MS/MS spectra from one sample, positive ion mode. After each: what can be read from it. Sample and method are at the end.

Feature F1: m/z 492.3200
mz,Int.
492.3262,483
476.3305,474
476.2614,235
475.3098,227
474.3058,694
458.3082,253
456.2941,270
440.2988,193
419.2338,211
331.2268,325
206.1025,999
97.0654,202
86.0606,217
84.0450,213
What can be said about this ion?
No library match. No formula scored well. Low-mass fragments fit 97.0654 C6H9O+, 86.0606 C4H8NO+, 84.0450 C4H6NO+. RT = 3.5 min

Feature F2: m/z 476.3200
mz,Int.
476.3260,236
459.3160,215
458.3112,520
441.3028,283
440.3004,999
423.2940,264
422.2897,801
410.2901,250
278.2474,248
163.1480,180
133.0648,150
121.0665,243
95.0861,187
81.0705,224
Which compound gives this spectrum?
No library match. Candidate ion formulas, none certain: C28H46NO3S+, score 0.38. Mass differences fit H2O to 458.3112, 2 H2O to 440.3004, 3 H2O to 422.2897. Low-mass fragments fit 163.1480 C12H19+, 95.0861 C7H11+, 81.0705 C6H9+. RT = 3.6 min

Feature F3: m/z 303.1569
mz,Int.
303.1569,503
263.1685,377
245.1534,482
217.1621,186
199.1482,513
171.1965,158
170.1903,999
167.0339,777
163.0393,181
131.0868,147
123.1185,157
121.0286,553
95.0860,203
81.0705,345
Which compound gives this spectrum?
Best ion formula, uncertain: C16H24NaO4+. RT = 3.6 min

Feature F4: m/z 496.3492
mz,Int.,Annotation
496.3486,587,precursor
479.3401,287,
478.3370,999,C24H48NO8+
461.3288,150,
460.3269,406,C24H46NO7+
442.3165,325,C24H44NO6+
358.2952,197,C20H40NO4+
236.1492,182,C10H22NO5+
231.1381,257,C15H19O2+
206.1023,960,C8H16NO5+
188.0919,153,C8H14NO4+
97.0288,205,C5H5O2+
86.0615,238,
84.0459,161,
Annotation?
Likely formula C24H49NO9 ([M+H]+, ion C24H50NO9+). RT = 3.6 min

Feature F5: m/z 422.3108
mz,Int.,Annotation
369.2631,105,C21H37O5+
351.2532,195,C21H35O4+
277.2168,174,C18H29O2+
270.1781,107,
269.1750,412,
236.1498,155,C10H22NO5+
230.1469,146,
229.1433,999,C12H21O4+
173.1174,313,C9H17O3+
149.1326,137,C11H17+
109.1015,296,C8H13+
95.0870,109,
93.0705,154,C7H9+
81.0705,231,C6H9+
Identity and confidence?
Probably MG 18:1;O3, C21H40O7, as [M+NH4]+. RT = 3.6 min

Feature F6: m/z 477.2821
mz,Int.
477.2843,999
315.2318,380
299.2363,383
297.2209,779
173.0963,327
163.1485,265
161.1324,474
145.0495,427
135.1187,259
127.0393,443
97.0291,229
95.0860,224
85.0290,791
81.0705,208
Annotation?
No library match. No formula scored well. Mass differences fit C6H12O6 to 297.2209. Low-mass fragments fit 163.1485 C12H19+, 161.1324 C12H17+, 127.0393 C6H7O3+, 97.0291 C5H5O2+, 95.0860 C7H11+, 85.0290 C4H5O2+, 81.0705 C6H9+. RT = 3.6 min

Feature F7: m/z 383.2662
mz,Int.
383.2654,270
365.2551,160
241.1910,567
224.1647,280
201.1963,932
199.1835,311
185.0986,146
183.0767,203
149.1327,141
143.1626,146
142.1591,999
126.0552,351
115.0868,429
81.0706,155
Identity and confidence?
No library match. Candidate ion formulas, none certain: C19H35N4O4+, score 0.56. If right, neutral C19H34N4O4, [M+H]+. If C19H35N4O4+: fragments: 365.2551 C19H33N4O3+, 241.1910 C13H25N2O2+, 224.1647 C13H22NO2+, 201.1963 C11H25N2O+, 183.0767 C8H11N2O3+, 149.1327 C11H17+, 142.1591 C9H20N+, 126.0552 C6H8NO2+, 115.0868 C5H11N2O+, 81.0706 C6H9+. RT = 3.7 min

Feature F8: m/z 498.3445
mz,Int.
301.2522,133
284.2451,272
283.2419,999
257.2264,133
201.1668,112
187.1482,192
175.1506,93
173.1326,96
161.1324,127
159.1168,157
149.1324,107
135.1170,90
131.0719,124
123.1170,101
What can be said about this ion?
Likely formula C27H44O7 ([M+NH4]+, ion C27H48NO7+). RT = 3.7 min

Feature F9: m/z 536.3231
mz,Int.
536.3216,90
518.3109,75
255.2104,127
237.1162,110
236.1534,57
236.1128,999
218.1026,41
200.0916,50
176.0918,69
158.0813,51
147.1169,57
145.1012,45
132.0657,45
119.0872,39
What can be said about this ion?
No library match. Candidate ion formulas, none certain: C29H46NO8+, score 0.77. If right, neutral C29H45NO8, [M+H]+. If C29H46NO8+: fragments: 518.3109 C29H44NO7+, 255.2104 C19H27+, 236.1128 C9H18NO6+, 218.1026 C9H16NO5+, 200.0916 C9H14NO4+, 176.0918 C7H14NO4+, 158.0813 C7H12NO3+, 147.1169 C11H15+, 145.1012 C11H13+, 132.0657 C5H10NO3+. RT = 3.7 min

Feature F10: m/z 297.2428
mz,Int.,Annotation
281.2314,201,
279.2325,515,C18H31O2+
239.2235,179,
238.2165,999,
167.1430,330,C11H19O+
161.1328,244,C12H17+
135.1170,176,C10H15+
133.0666,261,
123.1172,211,
121.1014,232,
109.1016,289,C8H13+
107.0860,256,C8H11+
95.0861,411,C7H11+
81.0705,467,C6H9+
Annotation?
Composition C18H33O3+; not identified further. RT = 3.8 min

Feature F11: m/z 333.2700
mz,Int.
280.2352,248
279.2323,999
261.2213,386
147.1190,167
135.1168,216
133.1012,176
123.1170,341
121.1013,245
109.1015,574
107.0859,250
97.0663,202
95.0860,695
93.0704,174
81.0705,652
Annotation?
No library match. No formula scored well. Low-mass fragments fit 133.1012 C10H13+, 109.1015 C8H13+, 107.0859 C8H11+, 95.0860 C7H11+, 93.0704 C7H9+, 81.0705 C6H9+. RT = 3.8 min

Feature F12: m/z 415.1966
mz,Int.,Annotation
397.1864,382,C20H29O8+
379.1757,244,C20H27O7+
343.1537,237,C20H23O5+
331.1537,526,C19H23O5+
302.1437,306,
301.1430,621,C18H21O4+
278.1469,158,
277.1433,730,C16H21O4+
254.1468,169,
253.1433,804,C14H21O4+
247.1326,453,C15H19O3+
236.1400,163,
235.1327,999,C14H19O3+
123.0442,187,C7H7O2+
What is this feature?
Best ion formula, uncertain: C20H31O9+. RT = 3.8 min

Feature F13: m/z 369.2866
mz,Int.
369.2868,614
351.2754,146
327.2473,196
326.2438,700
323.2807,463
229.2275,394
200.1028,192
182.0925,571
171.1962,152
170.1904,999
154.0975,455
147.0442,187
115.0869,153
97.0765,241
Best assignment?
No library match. Candidate ion formulas, none certain: C19H37N4O3+, score 0.88. If right, neutral C19H36N4O3, [M+H]+. If C19H37N4O3+: assigned ions: 351.2754 C19H35N4O2+, 326.2438 C17H32N3O3+, 323.2807 C18H35N4O+, 229.2275 C13H29N2O+, 200.1028 C8H14N3O3+, 182.0925 C8H12N3O2+, 170.1904 C11H24N+, 154.0975 C7H12N3O+, 147.0442 C9H7O2+, 115.0869 C5H11N2O+, 97.0765 C5H9N2+. Mass differences fit CH2O2 to 323.2807. RT = 3.8 min

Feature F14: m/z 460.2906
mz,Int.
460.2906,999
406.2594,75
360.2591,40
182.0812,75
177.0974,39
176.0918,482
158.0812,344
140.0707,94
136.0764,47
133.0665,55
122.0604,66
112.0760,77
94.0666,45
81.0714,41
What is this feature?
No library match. Candidate ion formulas, none certain: C23H42NO8+, score 0.90. If right, neutral C23H41NO8, [M+H]+. If C23H42NO8+: assigned ions: 406.2594 C23H36NO5+, 182.0812 C9H12NO3+, 176.0918 C7H14NO4+, 158.0812 C7H12NO3+, 140.0707 C7H10NO2+, 136.0764 C8H10NO+, 122.0604 C7H8NO+, 112.0760 C6H10NO+. Mass differences fit 3 H2O to 406.2594. RT = 3.9 min

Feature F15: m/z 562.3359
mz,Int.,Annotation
562.3349,845,precursor
504.2663,72,
503.2612,170,C26H40NaO8+
485.2502,210,
476.2701,346,
475.2666,999,C25H40NaO7+
467.2402,67,
459.2711,213,C25H40NaO6+
353.1807,138,
294.1075,119,C13H19NaO6+•
267.1170,159,
266.1124,751,
250.1178,135,
155.0679,132,C6H12NaO3+
Identity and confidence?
Best ion formula, uncertain: C29H49NNaO8+. This ion alone may not settle the call. RT = 3.9 min

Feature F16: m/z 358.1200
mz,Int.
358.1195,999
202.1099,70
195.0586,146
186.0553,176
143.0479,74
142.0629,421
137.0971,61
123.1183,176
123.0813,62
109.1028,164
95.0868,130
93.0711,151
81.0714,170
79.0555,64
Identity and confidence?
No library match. No formula scored well. Low-mass fragments fit 137.0971 C9H13O+, 123.0813 C8H11O+. RT = 3.9 min

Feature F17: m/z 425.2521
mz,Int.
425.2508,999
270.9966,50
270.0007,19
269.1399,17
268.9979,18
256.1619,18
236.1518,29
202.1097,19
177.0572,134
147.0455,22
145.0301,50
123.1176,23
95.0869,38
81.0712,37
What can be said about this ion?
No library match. No formula scored well. RT = 3.9 min

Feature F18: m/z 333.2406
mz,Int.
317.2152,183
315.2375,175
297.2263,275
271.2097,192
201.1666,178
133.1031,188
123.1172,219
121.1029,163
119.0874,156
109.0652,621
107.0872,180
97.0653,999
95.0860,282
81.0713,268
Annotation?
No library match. No formula scored well. Low-mass fragments fit 109.0652 C7H9O+, 97.0653 C6H9O+, 95.0860 C7H11+. RT = 4.0 min

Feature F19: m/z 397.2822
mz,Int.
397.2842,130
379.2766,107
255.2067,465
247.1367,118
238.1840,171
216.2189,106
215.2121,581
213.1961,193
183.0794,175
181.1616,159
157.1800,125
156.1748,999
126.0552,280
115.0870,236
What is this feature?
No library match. No formula scored well. Low-mass fragments fit 156.1748 C10H22N+, 126.0552 C6H8NO2+, 115.0870 C5H11N2O+. RT = 4.0 min

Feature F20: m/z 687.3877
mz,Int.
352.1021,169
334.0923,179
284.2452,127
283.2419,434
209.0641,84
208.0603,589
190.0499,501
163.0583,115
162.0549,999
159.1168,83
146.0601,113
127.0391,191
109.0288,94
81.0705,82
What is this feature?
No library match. No formula scored well. Low-mass fragments fit 159.1168 C12H15+, 127.0391 C6H7O3+, 109.0288 C6H5O2+, 81.0705 C6H9+. RT = 4.1 min

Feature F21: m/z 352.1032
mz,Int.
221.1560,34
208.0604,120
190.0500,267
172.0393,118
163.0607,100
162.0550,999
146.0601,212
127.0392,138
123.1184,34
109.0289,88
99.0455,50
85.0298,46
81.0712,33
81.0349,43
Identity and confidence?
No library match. Candidate ion formulas, none certain: C16H18NO8+, score 0.74. If C16H18NO8+: fragment formulas: 208.0604 C10H10NO4+, 190.0500 C10H8NO3+, 172.0393 C10H6NO2+, 162.0550 C9H8NO2+, 127.0392 C6H7O3+, 109.0289 C6H5O2+. Mass differences fit C6H10O5 to 190.0500, C6H12O6 to 172.0393. RT = 4.1 min

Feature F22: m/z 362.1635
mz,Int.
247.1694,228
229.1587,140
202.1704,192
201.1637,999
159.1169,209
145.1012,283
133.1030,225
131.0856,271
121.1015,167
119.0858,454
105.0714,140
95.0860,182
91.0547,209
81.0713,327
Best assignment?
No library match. No formula scored well. Low-mass fragments fit 159.1169 C12H15+, 145.1012 C11H13+, 131.0856 C10H11+, 119.0858 C9H11+, 95.0860 C7H11+, 91.0547 C7H7+. RT = 4.1 min

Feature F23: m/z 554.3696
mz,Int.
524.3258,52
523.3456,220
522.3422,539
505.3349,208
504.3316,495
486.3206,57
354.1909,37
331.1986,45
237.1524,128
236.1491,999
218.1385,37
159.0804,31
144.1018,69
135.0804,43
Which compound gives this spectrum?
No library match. Candidate ion formulas, none certain: C30H52NO8+, score 0.80. If right, neutral C30H51NO8, [M+H]+. If C30H52NO8+: main product ions: 522.3422 C29H48NO7+, 504.3316 C29H46NO6+, 236.1491 C10H22NO5+, 144.1018 C7H14NO2+, 135.0804 C9H11O+. RT = 4.1 min

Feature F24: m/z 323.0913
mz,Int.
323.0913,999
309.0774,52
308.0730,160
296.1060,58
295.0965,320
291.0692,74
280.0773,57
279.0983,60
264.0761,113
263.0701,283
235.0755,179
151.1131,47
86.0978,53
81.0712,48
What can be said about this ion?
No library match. No formula scored well. Mass differences fit CO to 295.0965, C2H4O2 to 263.0701. RT = 4.2 min

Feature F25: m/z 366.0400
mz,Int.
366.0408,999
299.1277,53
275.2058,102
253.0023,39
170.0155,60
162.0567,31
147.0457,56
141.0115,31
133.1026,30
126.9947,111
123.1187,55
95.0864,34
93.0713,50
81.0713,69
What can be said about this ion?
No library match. No formula scored well. Low-mass fragments fit 95.0864 C7H11+. RT = 4.2 min

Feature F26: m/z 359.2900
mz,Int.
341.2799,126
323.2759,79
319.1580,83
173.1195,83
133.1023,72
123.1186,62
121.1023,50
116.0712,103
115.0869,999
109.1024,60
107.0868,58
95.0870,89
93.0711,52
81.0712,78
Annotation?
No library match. Candidate ion formulas, none certain: C19H39N2O4+, score 0.81. If right, neutral C19H38N2O4, [M+H]+. If C19H39N2O4+: main product ions: 341.2799 C19H37N2O3+, 133.1023 C10H13+, 116.0712 C5H10NO2+, 115.0869 C5H11N2O+, 109.1024 C8H13+. Mass differences fit H2O to 341.2799. RT = 4.3 min

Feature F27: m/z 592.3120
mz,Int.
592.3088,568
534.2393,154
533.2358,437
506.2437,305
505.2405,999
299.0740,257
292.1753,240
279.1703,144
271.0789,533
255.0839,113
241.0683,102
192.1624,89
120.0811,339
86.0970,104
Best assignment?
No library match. No formula scored well. Low-mass fragments fit 120.0811 C8H10N+, 86.0970 C5H12N+. RT = 4.3 min

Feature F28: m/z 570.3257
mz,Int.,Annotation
554.3237,67,
553.3201,387,
552.3165,871,C27H47NNaO9+
535.3068,134,
534.3062,412,
336.1653,117,C14H26NO8+
319.1615,76,
318.1545,91,C14H24NO7+
307.1586,99,
306.1546,741,C13H24NO7+
237.1526,135,
236.1492,999,C10H22NO5+
218.1392,91,C10H20NO4+
84.0814,73,C5H10N+
What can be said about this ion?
Best ion formula, uncertain: C27H49NNaO10+. This ion alone may not settle the call. RT = 4.4 min

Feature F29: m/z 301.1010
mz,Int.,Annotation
274.1088,205,
273.1055,819,C15H17N2OS+
256.1741,49,
242.2484,82,
241.2354,122,
240.2321,650,
206.0494,149,
206.0294,85,
205.0431,999,C10H9N2OS+
188.0170,113,C10H6NOS+
178.0320,125,C9H8NOS+
160.0238,88,
123.1177,56,
95.0871,55,
Annotation?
Best ion formula, uncertain: C16H17N2O2S+. RT = 4.4 min

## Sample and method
Organism: Zea mays
MS platform: Q-Exactive
Health: healthy
Method: Q-Exactive LC-MS/MS
Study: 3D-Maize I
